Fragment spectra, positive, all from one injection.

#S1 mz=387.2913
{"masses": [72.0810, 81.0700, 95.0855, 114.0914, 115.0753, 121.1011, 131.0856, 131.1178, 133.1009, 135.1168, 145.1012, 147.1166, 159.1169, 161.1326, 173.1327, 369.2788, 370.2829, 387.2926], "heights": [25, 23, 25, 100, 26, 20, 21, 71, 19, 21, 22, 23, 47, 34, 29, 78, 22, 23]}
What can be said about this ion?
By mass alone: 173.1327 C13H17+, 161.1326 C12H17+, 159.1169 C12H15+. RT 4.6 min.

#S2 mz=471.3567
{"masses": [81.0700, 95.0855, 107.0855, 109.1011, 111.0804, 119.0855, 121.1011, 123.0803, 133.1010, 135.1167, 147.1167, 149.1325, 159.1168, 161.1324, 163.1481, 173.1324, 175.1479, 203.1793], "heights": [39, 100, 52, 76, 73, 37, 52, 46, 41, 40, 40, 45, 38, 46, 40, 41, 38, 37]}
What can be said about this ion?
By mass alone: 109.1011 C8H13+, 107.0855 C8H11+, 95.0855 C7H11+. RT 4.6 min.

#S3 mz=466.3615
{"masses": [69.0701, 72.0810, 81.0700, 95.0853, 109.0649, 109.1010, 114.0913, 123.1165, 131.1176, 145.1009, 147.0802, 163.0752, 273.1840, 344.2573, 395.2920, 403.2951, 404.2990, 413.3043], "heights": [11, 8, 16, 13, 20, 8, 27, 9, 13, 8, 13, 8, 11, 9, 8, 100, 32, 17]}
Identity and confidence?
By mass alone: 109.0649 C7H9O+, 95.0853 C7H11+, 81.0700 C6H9+. RT 4.6 min.

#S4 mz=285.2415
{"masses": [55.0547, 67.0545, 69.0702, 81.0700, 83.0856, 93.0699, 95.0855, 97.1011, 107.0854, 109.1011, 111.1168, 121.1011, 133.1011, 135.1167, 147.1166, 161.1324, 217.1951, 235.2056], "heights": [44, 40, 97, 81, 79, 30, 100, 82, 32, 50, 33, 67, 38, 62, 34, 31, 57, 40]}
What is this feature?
Fragments: 97.1011 C7H13+, 95.0855 C7H11+, 81.0700 C6H9+, 69.0702 C5H9+. Ion formula C17H33O3+; adduct and structure open. RT 4.6 min.

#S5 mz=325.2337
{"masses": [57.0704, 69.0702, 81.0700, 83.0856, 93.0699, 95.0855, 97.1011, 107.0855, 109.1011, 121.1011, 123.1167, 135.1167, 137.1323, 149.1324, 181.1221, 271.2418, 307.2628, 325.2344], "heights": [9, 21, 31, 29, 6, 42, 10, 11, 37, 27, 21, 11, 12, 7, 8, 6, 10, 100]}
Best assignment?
Best ion formula, uncertain: C17H34NaO4+. RT 4.6 min.

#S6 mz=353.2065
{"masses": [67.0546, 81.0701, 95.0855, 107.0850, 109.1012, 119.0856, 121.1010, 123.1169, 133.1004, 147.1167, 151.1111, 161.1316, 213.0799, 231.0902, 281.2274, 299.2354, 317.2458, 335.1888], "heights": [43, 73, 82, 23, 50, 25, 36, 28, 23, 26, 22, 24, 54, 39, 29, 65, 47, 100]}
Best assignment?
By mass alone: 109.1012 C8H13+, 95.0855 C7H11+, 81.0701 C6H9+. RT 4.7 min.

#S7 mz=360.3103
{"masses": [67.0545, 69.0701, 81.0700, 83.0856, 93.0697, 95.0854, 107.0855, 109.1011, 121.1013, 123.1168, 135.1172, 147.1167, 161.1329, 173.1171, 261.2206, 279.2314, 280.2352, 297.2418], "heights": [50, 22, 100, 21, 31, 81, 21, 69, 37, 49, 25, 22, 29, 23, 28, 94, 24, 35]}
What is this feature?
Fragment formulas: 279.2314 C18H31O2+, 95.0854 C7H11+, 81.0700 C6H9+. C20H42NO4+; most likely C20H38O4 as [M+NH4]+. No structure assigned. RT 4.6 min.

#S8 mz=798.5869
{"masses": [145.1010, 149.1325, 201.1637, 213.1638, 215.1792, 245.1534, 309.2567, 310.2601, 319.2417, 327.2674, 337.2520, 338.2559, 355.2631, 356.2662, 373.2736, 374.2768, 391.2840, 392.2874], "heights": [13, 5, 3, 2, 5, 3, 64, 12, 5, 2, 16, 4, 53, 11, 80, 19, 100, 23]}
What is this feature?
Likely 12-Ketolithocholic acid, CC(CCC(=O)O)C1CCC2C3CCC4CC(O)CCC4(C)C3CC(=O)C12C or a close isomer (C24H38O4, [2M+NH4]+). This ion alone may not settle the call. RT 4.7 min.

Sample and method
Species: Mus musculus
Mass spectrometer: Q Exactive
Preparation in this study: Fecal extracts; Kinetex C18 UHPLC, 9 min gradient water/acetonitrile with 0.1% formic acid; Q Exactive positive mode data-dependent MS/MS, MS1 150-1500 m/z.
Method: C18 UHPLC, Q Exactive, positive mode
Strain: C57BL/6N
Material: feces
Title: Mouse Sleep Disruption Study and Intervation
Keywords: Sleep Disruption
